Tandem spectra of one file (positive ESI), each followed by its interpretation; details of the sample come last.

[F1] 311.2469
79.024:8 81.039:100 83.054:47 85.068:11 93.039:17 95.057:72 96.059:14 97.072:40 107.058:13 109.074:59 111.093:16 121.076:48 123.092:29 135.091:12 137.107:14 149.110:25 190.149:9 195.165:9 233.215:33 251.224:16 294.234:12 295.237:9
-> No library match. No confident formula. Precursor loses C2H4O2 to 251.224. Low-mass fragments fit 137.107 C8H13N2+, 135.091 C8H11N2+, 123.092 C7H11N2+, 121.076 C7H9N2+. RT = 6.2 min

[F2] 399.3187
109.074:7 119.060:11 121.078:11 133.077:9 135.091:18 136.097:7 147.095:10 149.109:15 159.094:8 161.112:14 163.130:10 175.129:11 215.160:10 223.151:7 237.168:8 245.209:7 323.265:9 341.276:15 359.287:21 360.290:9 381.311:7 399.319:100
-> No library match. No confident formula. Low-mass fragments fit 135.091 C8H11N2+, 119.060 C7H7N2+. RT = 6.2 min

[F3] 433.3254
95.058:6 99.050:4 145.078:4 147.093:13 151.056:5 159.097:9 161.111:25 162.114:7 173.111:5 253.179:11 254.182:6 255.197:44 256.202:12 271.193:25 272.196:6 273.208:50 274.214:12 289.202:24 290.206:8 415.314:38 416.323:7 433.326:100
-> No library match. No confident formula. Precursor loses H2O to 415.314. RT = 6.2 min

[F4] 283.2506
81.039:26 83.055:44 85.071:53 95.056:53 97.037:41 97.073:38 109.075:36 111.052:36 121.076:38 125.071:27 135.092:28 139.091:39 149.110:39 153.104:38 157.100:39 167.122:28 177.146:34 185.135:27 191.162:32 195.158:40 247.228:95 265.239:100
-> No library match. No confident formula. Precursor loses H2O to 265.239, 2 H2O to 247.228. Low-mass fragments fit 125.071 C6H9N2O+. RT = 6.2 min

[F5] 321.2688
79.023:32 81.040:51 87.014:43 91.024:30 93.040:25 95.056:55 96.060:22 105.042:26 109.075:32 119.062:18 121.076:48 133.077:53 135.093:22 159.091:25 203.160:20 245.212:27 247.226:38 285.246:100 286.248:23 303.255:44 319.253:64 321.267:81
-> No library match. No confident formula. Precursor loses 2 H2O to 285.246. Low-mass fragments fit 121.076 C7H9N2+. RT = 6.3 min

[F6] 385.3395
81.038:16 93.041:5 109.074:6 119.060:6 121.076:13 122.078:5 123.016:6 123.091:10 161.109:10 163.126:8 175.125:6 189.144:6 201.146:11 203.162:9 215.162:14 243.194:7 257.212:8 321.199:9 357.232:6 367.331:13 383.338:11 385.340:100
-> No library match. No confident formula. Low-mass fragments fit 123.091 C7H11N2+, 121.076 C7H9N2+, 119.060 C7H7N2+. RT = 6.4 min

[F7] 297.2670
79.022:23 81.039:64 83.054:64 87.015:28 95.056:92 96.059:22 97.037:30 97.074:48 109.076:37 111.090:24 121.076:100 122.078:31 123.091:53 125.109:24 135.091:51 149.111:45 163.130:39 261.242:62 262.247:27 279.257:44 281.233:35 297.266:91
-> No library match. No confident formula. RT = 6.4 min

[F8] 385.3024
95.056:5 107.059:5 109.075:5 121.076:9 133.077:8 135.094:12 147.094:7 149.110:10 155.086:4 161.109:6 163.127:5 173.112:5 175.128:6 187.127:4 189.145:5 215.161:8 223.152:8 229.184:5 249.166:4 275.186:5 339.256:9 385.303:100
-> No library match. No confident formula. Low-mass fragments fit 155.086 C12H11+, 121.076 C7H9N2+. RT = 6.4 min

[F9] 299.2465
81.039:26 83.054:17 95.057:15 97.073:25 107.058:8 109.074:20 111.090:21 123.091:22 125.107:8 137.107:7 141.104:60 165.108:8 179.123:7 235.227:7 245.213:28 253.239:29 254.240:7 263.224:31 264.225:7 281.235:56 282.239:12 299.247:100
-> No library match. No confident formula. Precursor loses H2O to 281.235, 2 H2O to 263.224, CH2O2 to 253.239, 3 H2O to 245.213. Low-mass fragments fit 137.107 C8H13N2+, 125.107 C7H13N2+. RT = 6.5 min

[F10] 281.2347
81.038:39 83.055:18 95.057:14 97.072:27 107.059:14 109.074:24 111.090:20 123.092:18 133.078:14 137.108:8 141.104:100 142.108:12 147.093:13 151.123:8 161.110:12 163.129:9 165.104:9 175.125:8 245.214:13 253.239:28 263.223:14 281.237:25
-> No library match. No confident formula. Precursor loses H2O to 263.223, CO to 253.239. Low-mass fragments fit 151.123 C9H15N2+, 137.108 C8H13N2+, 123.092 C7H11N2+. RT = 6.5 min

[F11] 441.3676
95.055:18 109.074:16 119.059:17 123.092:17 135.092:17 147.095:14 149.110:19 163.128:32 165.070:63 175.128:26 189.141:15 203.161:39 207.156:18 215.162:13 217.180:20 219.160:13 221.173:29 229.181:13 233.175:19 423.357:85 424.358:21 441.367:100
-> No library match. No confident formula. Low-mass fragments fit 135.092 C8H11N2+, 123.092 C7H11N2+. RT = 6.5 min

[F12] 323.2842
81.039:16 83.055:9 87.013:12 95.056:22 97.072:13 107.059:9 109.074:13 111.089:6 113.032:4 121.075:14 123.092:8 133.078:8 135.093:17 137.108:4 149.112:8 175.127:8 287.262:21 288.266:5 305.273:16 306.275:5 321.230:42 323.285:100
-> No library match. No confident formula. Precursor loses H2O to 305.273, 2 H2O to 287.262. Low-mass fragments fit 123.092 C7H11N2+, 121.075 C7H9N2+. RT = 6.5 min

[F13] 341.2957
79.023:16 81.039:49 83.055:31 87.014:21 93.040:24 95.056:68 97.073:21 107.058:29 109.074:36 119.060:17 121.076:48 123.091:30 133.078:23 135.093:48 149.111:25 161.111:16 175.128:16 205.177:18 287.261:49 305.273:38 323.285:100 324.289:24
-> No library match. No confident formula. Precursor loses 2 H2O to 305.273. Low-mass fragments fit 123.091 C7H11N2+, 121.076 C7H9N2+, 119.060 C7H7N2+. RT = 6.5 min

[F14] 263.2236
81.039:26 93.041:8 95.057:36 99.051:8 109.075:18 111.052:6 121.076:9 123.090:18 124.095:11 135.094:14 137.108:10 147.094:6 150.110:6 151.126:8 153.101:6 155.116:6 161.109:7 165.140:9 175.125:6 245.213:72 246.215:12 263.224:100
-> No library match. No confident formula. Low-mass fragments fit 137.108 C8H13N2+, 121.076 C7H9N2+. RT = 6.7 min

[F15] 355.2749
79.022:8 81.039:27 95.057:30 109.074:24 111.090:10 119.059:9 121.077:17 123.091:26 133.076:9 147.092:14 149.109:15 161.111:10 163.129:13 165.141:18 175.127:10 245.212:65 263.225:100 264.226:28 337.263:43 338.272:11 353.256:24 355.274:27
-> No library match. No confident formula. Precursor loses H2O to 337.263. Low-mass fragments fit 133.076 C8H9N2+, 123.091 C7H11N2+. RT = 6.7 min

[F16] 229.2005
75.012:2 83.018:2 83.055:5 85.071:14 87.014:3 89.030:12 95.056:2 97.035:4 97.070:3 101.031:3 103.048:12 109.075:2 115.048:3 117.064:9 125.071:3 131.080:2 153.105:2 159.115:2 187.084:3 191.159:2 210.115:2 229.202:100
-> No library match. No confident formula. RT = 6.8 min

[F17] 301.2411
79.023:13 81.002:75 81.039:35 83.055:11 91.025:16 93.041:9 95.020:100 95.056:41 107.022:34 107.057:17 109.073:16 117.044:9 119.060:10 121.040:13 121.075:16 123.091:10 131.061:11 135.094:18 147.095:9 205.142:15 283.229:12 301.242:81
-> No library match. No confident formula. Precursor loses H2O to 283.229. RT = 6.9 min

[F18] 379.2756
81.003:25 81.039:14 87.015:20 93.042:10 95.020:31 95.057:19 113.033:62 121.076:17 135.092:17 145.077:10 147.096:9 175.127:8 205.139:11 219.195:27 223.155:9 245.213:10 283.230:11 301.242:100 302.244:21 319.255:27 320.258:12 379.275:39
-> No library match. No confident formula. Low-mass fragments fit 121.076 C7H9N2+. RT = 7.0 min

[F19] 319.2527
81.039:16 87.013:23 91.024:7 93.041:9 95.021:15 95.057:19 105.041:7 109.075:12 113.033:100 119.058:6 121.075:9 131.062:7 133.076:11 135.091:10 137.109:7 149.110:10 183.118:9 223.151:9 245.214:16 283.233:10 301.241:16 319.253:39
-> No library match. No confident formula. Precursor loses H2O to 301.241. RT = 7.0 min

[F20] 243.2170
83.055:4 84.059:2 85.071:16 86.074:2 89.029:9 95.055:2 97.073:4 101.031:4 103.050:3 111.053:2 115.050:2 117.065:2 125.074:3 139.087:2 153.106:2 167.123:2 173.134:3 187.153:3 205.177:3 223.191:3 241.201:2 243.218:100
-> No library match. No confident formula. Precursor loses C4H8 to 187.153. RT = 7.0 min

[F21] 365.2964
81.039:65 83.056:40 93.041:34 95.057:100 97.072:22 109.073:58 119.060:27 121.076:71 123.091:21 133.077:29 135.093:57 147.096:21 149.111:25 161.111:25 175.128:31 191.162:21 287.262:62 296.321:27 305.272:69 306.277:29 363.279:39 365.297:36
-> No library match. No confident formula. Low-mass fragments fit 121.076 C7H9N2+, 119.060 C7H7N2+. RT = 7.1 min

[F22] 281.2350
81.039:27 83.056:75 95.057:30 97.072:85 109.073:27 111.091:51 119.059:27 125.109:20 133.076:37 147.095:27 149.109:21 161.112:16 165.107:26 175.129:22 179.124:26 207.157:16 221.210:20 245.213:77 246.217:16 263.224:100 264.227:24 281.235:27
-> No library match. No confident formula. Precursor loses H2O to 263.224, 2 H2O to 245.213. RT = 7.1 min

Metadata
Sample origin: Homo sapiens
Acquired on: maXis
Study design: Evaluation of a fecal sampling kit by LC-MS, comparing swab storage solutions of 95% versus 100% ethanol. Kit components (swabs, solutions) and solvents were run as blanks alongside human fecal swab samples.
Material: feces on swab
Treatment: storage in 95% ethanol
Dataset: 20200205 FecalKit LCMS Evaluation
Tags: fecal, swabs
